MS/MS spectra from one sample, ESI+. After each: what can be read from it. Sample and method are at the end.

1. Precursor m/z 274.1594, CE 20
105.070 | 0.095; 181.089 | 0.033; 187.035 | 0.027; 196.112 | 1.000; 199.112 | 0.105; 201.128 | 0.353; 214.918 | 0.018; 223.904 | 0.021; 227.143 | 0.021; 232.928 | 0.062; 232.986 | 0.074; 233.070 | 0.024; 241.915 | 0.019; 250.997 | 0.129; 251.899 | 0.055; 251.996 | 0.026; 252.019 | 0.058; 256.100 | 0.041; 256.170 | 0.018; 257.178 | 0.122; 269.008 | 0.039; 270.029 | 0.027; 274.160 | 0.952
C20H20N+; most likely C20H19N as [M+H]+. No structure assigned. This scan alone may not settle the call. (p = 0.92).
Annotated peaks: 105.070 C8H9+ loss of C12H11N | 196.112 C14H14N+ loss of C6H6 | 274.160 precursor
Chance of each structure for C20H19N [M+H]+: N-phenyl-2-(1-phenylethyl)aniline, CC(c1ccccc1)c1ccccc1Nc1ccccc1 (36%) | CC(c1ccccc1)c1cccc(-c2ccccc2)c1N (in silico) (7%) | something else (57%)

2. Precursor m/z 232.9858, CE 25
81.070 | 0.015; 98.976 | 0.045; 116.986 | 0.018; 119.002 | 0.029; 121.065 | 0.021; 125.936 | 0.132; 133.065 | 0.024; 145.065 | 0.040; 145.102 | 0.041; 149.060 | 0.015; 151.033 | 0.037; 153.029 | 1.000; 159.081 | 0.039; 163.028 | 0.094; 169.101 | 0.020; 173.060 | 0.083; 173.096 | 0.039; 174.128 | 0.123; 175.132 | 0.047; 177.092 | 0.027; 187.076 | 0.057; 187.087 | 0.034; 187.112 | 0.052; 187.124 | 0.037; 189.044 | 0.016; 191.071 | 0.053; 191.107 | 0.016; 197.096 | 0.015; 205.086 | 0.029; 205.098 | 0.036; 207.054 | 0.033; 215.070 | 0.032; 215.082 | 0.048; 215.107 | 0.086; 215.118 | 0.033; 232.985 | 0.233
Mass differences fit SO3 to 153.029.

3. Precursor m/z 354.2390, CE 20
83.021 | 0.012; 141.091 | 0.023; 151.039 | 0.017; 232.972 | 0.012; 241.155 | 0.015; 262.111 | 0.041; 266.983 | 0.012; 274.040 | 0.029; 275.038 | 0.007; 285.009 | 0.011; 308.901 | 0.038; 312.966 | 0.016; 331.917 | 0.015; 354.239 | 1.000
The ion is C18H32N3O4+. This scan alone may not settle the call.

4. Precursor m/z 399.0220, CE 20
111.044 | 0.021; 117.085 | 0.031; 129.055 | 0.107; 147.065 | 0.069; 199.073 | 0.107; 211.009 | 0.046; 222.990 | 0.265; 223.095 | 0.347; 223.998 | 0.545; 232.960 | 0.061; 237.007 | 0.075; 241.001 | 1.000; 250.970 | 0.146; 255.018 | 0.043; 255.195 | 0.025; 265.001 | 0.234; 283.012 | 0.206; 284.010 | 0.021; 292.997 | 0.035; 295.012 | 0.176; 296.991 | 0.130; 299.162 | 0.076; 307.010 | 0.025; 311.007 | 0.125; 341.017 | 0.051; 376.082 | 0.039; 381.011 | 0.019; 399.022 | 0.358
Mass differences fit C6H8O6 to 222.990. By mass alone: 147.065 C6H11O4+, 129.055 C6H9O3+.

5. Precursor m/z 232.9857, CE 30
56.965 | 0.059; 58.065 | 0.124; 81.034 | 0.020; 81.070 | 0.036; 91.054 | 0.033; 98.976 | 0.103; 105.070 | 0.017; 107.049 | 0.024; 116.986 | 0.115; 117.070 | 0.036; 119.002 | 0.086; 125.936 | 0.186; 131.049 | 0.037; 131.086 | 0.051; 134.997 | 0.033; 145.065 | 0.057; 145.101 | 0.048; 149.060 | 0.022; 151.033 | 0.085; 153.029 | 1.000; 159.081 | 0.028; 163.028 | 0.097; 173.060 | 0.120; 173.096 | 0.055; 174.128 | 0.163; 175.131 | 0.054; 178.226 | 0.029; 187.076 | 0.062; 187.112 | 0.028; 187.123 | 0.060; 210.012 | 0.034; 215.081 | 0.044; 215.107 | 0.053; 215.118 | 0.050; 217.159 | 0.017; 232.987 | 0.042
Mass differences fit SO3 to 153.029.

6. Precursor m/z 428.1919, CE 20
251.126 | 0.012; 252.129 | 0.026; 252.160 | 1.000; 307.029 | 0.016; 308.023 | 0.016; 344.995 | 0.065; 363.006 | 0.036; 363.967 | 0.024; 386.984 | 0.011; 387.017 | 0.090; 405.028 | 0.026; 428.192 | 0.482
Mass differences fit C6H8O6 to 252.160. Ranked ion formulas (unconfirmed): C20H30NO9+ 0.13.

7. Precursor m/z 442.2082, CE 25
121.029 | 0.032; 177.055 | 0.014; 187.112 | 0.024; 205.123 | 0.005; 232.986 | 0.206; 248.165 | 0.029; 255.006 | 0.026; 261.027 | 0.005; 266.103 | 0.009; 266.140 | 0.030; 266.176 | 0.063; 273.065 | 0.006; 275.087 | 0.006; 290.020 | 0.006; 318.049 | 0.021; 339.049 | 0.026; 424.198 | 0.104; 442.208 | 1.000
Mass differences fit H2O to 424.198, C6H8O6 to 266.176.

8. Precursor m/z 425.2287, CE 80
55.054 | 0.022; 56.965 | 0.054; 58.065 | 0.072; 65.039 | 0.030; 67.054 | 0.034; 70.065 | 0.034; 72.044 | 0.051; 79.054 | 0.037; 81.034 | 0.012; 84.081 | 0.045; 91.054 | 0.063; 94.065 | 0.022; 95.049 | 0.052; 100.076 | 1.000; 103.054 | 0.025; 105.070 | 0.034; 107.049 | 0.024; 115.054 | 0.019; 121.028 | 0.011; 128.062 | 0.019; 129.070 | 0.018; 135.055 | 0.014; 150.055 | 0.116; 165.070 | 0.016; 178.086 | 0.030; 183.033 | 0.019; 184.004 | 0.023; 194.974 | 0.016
Ranked ion formulas (unconfirmed): C21H33N2O7+ 0.69. Under C21H33N2O7+: peaks explained: 150.055 C8H8NO2+, 100.076 C5H10NO+, 95.049 C6H7O+, 91.054 C7H7+, 84.081 C5H10N+, 72.044 C3H6NO+, 58.065 C3H8N+.

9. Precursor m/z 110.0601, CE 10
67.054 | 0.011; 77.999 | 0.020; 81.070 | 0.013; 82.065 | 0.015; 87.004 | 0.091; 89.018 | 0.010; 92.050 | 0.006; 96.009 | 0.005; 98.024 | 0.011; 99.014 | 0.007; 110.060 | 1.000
C6H8NO+; most likely C6H7NO as [M+H]+. No structure assigned.

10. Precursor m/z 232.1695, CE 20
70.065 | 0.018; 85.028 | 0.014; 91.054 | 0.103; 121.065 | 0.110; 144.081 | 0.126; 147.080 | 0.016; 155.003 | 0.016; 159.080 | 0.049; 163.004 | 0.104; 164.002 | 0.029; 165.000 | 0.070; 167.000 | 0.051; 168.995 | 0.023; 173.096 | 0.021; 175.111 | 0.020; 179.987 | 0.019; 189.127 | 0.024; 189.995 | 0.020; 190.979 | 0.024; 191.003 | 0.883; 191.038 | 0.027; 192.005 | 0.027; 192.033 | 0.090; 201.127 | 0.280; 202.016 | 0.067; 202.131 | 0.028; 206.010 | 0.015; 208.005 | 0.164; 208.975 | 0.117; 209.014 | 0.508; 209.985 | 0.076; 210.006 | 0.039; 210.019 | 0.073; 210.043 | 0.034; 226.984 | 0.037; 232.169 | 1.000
Ion formula probably C15H22NO+. This scan alone may not settle the call.

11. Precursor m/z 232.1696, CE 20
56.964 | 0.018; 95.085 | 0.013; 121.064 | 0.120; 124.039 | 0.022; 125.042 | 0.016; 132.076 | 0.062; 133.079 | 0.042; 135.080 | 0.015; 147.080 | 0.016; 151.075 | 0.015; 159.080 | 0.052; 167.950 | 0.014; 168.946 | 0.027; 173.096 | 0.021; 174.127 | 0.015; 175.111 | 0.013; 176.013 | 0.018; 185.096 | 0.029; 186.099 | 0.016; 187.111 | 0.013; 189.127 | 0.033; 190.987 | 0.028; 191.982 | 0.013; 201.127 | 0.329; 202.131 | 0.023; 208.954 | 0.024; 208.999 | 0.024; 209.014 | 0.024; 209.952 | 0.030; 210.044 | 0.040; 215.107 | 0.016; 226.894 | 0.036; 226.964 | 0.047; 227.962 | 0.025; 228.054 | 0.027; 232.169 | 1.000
Ion formula probably C15H22NO+. (p = 0.87).
Annotated peaks: 121.064 C8H9O+ loss of C7H13N | 135.080 C9H11O+ loss of C6H11N | 147.080 C10H11O+ loss of C5H11N | 159.080 C11H11O+ loss of C4H11N | 173.096 C12H13O+ loss of C3H9N | 174.127 C12H16N+ loss of C3H6O | 175.111 C12H15O+ loss of C3H7N | 187.111 C13H15O+ loss of C2H7N | 189.127 C13H17O+ loss of C2H5N | 201.127 C14H17O+ loss of CH5N | 232.169 precursor

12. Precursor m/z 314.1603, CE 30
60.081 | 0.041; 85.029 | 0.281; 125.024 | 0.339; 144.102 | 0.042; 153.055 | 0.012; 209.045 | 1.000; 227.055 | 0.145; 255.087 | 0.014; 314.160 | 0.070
By mass alone: 125.024 C6H5O3+, 85.029 C4H5O2+. Ranked ion formulas (unconfirmed): C15H24NO6+ 0.38.

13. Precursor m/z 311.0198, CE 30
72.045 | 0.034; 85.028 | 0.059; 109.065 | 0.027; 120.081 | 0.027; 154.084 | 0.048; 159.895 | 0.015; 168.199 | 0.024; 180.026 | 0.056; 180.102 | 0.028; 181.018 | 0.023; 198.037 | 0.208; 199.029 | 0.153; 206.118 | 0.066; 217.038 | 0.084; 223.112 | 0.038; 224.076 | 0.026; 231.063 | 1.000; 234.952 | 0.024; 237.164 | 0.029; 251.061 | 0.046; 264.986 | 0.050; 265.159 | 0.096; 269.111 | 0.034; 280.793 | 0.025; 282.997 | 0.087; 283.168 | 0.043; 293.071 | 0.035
Mass differences fit SO3 to 231.063. By mass alone: 85.028 C4H5O2+.

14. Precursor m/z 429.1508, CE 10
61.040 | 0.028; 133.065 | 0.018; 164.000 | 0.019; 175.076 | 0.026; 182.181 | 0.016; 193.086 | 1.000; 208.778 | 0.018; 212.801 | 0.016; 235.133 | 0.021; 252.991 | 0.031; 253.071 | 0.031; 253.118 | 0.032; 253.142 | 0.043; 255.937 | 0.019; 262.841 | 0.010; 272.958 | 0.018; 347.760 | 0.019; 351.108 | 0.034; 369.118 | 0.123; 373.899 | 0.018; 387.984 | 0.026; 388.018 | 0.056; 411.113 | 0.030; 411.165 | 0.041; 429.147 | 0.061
Ranked ion formulas (unconfirmed): C18H25N2O10+ 0.50.

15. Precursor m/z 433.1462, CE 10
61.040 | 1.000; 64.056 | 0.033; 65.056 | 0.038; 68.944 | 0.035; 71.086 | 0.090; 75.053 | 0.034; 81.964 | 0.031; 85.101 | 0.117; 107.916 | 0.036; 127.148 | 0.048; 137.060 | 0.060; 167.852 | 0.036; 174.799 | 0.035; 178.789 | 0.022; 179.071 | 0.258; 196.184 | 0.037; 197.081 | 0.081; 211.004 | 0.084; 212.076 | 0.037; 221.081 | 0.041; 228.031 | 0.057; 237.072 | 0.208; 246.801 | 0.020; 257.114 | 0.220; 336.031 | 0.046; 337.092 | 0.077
Mass differences fit C6H8O6 to 257.114. By mass alone: 85.101 C6H13+, 71.086 C5H11+.

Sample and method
Study organism: Homo sapiens
Dataset: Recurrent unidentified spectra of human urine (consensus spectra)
